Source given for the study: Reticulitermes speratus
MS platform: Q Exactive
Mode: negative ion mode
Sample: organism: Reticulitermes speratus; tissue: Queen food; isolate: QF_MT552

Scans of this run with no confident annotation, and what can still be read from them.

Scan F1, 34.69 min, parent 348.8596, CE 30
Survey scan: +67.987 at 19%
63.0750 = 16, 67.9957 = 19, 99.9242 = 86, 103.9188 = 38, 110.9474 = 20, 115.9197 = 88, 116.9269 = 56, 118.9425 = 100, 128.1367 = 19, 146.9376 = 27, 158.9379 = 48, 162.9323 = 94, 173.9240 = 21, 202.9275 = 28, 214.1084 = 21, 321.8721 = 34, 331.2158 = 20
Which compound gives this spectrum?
Likely inorganic or metal-containing ion.

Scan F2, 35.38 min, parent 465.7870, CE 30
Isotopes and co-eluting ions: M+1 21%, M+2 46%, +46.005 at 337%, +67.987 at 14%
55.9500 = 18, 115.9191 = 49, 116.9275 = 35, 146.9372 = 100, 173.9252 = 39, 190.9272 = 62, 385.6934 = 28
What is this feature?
Likely inorganic or metal-containing ion.

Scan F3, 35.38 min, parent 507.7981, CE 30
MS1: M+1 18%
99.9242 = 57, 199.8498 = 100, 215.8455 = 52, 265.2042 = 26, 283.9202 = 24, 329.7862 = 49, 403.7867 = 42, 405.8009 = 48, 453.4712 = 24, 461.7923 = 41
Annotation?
Likely inorganic or metal-containing ion.

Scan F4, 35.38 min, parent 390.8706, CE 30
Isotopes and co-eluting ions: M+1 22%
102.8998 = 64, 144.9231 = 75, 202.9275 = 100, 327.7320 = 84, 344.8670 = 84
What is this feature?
Likely inorganic or metal-containing ion.

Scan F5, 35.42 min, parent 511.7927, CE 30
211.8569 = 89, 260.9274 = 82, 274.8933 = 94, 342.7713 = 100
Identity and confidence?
Likely inorganic or metal-containing ion.

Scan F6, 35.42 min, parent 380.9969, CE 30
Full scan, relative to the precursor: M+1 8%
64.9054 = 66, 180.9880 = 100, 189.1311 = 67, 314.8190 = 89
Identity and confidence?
Likely inorganic or metal-containing ion.

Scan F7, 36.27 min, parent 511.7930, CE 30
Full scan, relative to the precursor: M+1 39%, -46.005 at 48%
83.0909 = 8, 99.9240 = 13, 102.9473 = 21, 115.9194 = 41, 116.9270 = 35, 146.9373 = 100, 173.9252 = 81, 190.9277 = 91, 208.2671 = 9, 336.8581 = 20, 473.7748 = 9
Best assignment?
Likely inorganic or metal-containing ion.

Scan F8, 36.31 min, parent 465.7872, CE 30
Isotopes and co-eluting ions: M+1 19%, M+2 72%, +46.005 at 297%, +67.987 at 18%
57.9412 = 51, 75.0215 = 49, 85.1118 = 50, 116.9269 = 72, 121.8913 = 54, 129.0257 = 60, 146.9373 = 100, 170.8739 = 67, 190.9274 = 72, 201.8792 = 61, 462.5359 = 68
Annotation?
Likely inorganic or metal-containing ion.

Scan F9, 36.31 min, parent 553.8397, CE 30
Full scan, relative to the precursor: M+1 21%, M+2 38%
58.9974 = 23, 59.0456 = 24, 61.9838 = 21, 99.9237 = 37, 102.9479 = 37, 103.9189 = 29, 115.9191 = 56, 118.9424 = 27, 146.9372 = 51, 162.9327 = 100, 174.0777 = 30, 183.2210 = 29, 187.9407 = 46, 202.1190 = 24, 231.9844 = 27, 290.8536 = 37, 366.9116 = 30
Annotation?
Likely inorganic or metal-containing ion.

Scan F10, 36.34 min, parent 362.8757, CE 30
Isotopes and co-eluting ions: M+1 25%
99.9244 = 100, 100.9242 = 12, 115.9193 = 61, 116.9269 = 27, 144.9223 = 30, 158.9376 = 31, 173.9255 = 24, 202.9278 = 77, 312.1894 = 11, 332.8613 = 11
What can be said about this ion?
Likely inorganic or metal-containing ion.

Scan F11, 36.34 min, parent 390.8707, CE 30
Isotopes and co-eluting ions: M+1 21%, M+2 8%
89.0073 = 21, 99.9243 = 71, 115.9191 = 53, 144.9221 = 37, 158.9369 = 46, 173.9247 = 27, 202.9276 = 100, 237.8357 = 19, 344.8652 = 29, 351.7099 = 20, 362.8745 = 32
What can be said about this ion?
Likely inorganic or metal-containing ion.

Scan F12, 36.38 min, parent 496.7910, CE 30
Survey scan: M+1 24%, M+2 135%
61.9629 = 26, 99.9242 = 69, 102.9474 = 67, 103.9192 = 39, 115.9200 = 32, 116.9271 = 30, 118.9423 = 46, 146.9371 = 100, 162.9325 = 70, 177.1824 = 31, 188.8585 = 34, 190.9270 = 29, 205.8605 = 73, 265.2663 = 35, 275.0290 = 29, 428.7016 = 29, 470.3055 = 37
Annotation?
Likely inorganic or metal-containing ion.

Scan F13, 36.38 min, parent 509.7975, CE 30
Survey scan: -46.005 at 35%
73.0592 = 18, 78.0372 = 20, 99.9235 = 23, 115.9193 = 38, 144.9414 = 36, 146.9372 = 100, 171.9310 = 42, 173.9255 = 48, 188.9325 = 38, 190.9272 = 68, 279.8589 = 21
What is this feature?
Likely inorganic or metal-containing ion.

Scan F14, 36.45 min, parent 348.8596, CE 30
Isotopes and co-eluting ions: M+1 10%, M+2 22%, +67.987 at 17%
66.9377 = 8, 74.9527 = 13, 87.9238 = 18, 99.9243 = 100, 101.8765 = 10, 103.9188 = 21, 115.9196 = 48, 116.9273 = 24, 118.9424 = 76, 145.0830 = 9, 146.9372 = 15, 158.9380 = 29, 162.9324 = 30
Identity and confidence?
Likely inorganic or metal-containing ion.

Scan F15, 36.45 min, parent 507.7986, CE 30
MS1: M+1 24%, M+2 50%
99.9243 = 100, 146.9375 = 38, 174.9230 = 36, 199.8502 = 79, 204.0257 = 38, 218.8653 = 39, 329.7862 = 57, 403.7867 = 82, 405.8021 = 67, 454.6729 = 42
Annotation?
Likely inorganic or metal-containing ion.

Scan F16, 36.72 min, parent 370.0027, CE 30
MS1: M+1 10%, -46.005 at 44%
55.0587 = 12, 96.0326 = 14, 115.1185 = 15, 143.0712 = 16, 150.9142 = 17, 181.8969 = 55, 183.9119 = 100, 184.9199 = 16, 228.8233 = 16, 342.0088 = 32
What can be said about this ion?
Likely inorganic or metal-containing ion.

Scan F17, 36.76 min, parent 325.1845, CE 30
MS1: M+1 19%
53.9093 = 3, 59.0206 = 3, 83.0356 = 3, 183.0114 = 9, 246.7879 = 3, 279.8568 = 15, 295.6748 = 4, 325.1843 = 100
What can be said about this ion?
Best ion formula, uncertain: C18H29O3S-. This scan alone may not settle the call.

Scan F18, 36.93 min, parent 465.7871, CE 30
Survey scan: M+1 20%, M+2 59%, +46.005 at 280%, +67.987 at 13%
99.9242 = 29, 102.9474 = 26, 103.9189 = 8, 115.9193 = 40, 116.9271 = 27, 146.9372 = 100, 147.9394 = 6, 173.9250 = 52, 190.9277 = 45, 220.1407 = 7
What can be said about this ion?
Likely inorganic or metal-containing ion.

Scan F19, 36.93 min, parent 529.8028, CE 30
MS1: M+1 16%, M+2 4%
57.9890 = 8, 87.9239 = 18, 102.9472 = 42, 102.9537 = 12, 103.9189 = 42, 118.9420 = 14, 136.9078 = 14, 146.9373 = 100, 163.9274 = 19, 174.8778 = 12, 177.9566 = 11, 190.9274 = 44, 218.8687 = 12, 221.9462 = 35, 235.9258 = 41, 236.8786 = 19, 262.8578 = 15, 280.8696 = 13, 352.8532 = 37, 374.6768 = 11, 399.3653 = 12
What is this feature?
Likely inorganic or metal-containing ion.

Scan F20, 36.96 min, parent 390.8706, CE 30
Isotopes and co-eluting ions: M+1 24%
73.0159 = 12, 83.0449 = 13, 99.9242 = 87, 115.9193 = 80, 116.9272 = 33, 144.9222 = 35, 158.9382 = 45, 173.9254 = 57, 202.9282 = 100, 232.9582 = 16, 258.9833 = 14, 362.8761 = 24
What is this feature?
Likely inorganic or metal-containing ion.

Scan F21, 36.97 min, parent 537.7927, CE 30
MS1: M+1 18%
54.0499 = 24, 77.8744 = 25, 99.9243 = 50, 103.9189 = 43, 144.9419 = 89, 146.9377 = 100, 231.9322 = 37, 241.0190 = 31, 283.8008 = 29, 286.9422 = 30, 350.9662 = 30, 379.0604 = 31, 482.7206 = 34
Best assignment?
Likely inorganic or metal-containing ion.

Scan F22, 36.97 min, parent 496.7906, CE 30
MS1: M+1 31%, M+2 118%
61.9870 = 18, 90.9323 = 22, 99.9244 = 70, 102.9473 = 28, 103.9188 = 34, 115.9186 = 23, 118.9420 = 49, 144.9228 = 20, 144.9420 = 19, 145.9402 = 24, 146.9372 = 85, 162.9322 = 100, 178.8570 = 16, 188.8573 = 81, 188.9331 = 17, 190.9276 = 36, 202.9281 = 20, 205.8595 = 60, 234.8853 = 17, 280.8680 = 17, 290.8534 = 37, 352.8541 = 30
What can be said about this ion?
Likely inorganic or metal-containing ion.
